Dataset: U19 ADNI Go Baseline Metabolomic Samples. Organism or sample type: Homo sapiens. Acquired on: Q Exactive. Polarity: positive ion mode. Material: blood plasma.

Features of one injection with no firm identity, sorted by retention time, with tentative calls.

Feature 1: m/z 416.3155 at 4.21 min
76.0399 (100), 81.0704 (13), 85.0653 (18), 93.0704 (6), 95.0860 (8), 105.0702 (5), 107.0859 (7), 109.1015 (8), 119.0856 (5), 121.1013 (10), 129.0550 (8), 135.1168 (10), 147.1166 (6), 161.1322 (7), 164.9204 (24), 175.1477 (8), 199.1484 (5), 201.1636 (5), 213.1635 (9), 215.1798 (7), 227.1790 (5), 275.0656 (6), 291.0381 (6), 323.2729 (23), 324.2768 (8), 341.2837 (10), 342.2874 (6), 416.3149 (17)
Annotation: Likely Glycolithocholic acid, CC(CCC(=O)NCC(=O)O)C1CCC2C3CCC4CC(O)CCC4(C)C3CCC12C or a close isomer (C26H43NO4, [M+H-H2O]+). Class: Steroids and steroid derivatives.
Assigned peaks: m/z 76.0399 C2H6NO2+; m/z 81.0704 C6H9+; m/z 85.0653 C5H9O+; m/z 93.0704 C7H9+; m/z 95.0860 C7H11+; m/z 105.0702 C8H9+; m/z 107.0859 C8H11+; m/z 109.1015 C8H13+; m/z 119.0856 C9H11+; m/z 121.1013 C9H13+; m/z 129.0550 C6H9O3+; m/z 135.1168 C10H15+; m/z 147.1166 C11H15+; m/z 161.1322 C12H17+; m/z 175.1477 C13H19+; m/z 199.1484 C15H19+; m/z 201.1636 C15H21+; m/z 213.1635 C16H21+; m/z 215.1798 C16H23+; m/z 227.1790 C17H23+; m/z 323.2729 C24H35+ (loss of C2H7NO3); m/z 341.2837 C24H37O+ (loss of C2H5NO2); m/z 416.3149 precursor
Structure candidates, most likely first: Glycolithocholic acid, CC(CCC(=O)NCC(=O)O)C1CCC2C3CCC4CC(O)CCC4(C)C3CCC12C as [M+H-H2O]+: 47%; CC(CCC(=O)NCC(=O)O)C1CCC2C3CCC4CC=CCC4(C)C3CCC12C as [M+H]+ (in silico): 3%; none of these: 50%

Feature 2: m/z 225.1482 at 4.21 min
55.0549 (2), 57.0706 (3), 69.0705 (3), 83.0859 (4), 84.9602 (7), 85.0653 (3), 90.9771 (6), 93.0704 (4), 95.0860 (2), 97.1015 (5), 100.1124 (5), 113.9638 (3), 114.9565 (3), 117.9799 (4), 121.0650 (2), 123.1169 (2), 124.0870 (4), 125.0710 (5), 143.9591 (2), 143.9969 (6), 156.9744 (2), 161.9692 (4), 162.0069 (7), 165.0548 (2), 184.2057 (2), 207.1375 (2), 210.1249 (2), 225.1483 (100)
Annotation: Tentative composition C13H21O3+.

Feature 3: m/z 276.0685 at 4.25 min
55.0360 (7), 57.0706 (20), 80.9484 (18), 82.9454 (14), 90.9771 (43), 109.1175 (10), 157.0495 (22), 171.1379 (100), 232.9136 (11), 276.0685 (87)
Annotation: Not annotated.
